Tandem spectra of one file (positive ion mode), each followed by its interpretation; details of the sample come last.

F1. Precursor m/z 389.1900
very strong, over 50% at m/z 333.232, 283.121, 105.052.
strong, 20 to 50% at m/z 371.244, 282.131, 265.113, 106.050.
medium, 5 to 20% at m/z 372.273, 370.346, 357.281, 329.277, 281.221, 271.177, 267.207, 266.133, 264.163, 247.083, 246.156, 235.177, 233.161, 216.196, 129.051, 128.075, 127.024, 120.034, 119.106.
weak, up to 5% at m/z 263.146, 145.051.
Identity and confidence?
Fragments with one fitting formula: 119.106 C6H15O2+, 106.050 C3H8NO3+. tR 6.6 min.

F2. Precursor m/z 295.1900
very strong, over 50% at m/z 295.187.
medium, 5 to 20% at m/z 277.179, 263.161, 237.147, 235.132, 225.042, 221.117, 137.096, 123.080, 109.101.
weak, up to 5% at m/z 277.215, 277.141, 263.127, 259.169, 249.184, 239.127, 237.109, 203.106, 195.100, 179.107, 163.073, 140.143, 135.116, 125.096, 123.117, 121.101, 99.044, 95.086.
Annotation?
Precursor loses H2O to 277.179, 2 H2O to 259.169, CH2O2 to 249.184, C4H8 to 239.127. Fragments with one fitting formula: 140.143 C9H18N+, 135.116 C10H15+, 123.117 C9H15+, 121.101 C9H13+, 109.101 C8H13+, 95.086 C7H11+. tR 5.6 min.

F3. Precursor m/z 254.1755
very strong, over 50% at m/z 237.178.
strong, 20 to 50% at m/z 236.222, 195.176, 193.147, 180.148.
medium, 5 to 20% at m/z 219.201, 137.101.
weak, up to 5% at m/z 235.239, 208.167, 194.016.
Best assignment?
The ion is C14H24NO3+. This scan alone may not settle the call. Some main peaks are unassigned, so the spectrum may be mixed. tR 6.1 min.

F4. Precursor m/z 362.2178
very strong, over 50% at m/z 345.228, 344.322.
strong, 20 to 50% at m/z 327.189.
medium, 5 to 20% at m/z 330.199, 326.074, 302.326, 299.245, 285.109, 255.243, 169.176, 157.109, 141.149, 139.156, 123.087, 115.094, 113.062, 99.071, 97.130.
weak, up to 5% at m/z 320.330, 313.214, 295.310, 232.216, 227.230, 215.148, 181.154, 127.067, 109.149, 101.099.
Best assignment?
The ion is C17H32NO7+. This scan alone may not settle the call. Some main peaks are unassigned, so the spectrum may be mixed. tR 5.6 min.

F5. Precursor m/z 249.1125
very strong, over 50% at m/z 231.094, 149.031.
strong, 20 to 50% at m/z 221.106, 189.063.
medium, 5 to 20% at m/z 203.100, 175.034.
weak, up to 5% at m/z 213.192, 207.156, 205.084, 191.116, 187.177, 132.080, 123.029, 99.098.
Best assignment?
The ion is C14H17O4+. This scan alone may not settle the call. Some main peaks are unassigned, so the spectrum may be mixed. tR 5.7 min.

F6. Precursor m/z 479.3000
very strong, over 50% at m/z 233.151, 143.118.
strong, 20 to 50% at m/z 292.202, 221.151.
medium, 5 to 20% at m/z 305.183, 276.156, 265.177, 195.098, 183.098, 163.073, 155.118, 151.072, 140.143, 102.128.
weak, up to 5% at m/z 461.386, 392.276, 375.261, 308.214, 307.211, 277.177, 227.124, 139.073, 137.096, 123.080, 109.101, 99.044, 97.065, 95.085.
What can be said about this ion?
Best ion formula, uncertain: C27H43O7+. This scan alone may not settle the call. Some main peaks are unassigned, so the spectrum may be mixed. tR 5.8 min.

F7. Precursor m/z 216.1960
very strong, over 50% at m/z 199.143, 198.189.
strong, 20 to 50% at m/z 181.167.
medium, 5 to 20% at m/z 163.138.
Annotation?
The ion is C12H26NO2+. Some main peaks are unassigned, so the spectrum may be mixed. tR 5.5 min.

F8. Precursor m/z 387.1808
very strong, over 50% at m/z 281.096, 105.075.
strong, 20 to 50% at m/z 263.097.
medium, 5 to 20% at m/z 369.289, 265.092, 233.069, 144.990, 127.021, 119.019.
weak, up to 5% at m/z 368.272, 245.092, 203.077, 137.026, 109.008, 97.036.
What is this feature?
Best ion formula, uncertain: C22H27O6+. This scan alone may not settle the call. Some main peaks are unassigned, so the spectrum may be mixed. tR 6.3 min.

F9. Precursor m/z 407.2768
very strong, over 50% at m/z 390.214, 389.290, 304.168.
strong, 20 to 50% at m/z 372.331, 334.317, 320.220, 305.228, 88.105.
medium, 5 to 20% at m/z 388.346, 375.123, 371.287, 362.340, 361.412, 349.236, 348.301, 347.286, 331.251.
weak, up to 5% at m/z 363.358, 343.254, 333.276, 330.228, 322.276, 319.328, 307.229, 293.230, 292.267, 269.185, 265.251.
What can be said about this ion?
Best ion formula, uncertain: C22H40NaO5+. The call may need more than this one scan. Some main peaks are unassigned, so the spectrum may be mixed. tR 5.8 min.

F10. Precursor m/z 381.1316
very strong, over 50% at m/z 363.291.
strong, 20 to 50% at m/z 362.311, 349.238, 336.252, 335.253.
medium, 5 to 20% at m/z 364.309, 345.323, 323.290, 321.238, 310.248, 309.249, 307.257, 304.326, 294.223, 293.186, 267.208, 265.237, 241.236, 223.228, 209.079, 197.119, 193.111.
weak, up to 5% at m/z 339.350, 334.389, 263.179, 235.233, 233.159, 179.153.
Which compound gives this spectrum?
Best ion formula, uncertain: C20H22NaO6+. This scan alone may not settle the call. tR 6.0 min.

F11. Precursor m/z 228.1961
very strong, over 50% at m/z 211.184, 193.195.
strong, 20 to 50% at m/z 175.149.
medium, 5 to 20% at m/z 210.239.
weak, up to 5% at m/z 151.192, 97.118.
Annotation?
The ion is C13H26NO2+. This scan alone may not settle the call. Some main peaks are unassigned, so the spectrum may be mixed. tR 6.0 min.

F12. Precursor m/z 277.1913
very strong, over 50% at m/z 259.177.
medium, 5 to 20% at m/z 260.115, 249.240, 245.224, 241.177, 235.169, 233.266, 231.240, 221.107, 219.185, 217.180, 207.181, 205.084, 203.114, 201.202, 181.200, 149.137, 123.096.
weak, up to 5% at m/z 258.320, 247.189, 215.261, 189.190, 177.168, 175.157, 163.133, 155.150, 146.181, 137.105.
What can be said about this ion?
Best ion formula, uncertain: C16H25N2O2+. tR 6.2 min.

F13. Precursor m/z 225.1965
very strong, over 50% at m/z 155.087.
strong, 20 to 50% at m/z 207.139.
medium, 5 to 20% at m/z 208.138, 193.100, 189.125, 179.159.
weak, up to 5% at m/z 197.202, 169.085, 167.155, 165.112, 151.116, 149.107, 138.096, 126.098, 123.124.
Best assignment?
The ion is C13H25N2O+. This scan alone may not settle the call. Some main peaks are unassigned, so the spectrum may be mixed. tR 6.5 min.

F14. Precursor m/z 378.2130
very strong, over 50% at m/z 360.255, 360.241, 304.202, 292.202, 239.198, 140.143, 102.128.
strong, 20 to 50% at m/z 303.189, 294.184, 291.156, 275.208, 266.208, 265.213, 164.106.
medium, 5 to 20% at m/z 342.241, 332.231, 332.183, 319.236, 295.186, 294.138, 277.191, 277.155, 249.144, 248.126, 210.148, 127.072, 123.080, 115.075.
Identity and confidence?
Fragments with one fitting formula: 140.143 C9H18N+, 102.128 C6H16N+. tR 6.7 min.

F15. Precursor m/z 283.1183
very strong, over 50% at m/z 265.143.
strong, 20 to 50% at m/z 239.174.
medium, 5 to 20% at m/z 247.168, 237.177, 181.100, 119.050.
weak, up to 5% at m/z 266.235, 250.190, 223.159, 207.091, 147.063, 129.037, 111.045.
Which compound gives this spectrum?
Best ion formula, uncertain: C14H19O6+. This scan alone may not settle the call. Some main peaks are unassigned, so the spectrum may be mixed. tR 5.9 min.

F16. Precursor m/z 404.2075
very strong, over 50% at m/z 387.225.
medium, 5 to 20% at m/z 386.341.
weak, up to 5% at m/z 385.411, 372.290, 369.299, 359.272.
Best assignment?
Best ion formula, uncertain: C22H30NO6+. This scan alone may not settle the call. Some main peaks are unassigned, so the spectrum may be mixed. tR 6.4 min.

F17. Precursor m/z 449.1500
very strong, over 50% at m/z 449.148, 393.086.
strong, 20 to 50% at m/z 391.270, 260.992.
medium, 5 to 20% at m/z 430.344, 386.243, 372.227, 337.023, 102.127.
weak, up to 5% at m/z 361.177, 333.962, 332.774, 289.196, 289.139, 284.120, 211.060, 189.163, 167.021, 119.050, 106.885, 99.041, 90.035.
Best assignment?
Precursor loses C4H8 to 393.086. Fragments with one fitting formula: 102.127 C6H16N+. tR 6.3 min.

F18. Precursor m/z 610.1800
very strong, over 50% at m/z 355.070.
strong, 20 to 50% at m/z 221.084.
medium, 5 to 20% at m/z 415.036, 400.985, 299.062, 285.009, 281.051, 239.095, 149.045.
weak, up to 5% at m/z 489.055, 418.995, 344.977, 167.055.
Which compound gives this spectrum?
Reads as siloxane background ion. This scan alone may not settle the call. Estimated probability 0.86. tR 6.7 min.

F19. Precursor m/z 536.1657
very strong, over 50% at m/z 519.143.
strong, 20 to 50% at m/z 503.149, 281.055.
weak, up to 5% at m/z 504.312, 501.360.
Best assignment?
Reads as siloxane background ion. This scan alone may not settle the call. Estimated probability 0.93. tR 6.7 min.

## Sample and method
Source: Homo sapiens
Instrument: LTQ Orbitrap Velos
Preparation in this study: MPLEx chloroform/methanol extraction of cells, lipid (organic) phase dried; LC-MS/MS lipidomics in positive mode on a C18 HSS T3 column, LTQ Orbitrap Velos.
Treatment: mock infection (control)
Material: primary lung fibroblasts
Method: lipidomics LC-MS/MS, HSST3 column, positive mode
Time: 36 h
Dataset: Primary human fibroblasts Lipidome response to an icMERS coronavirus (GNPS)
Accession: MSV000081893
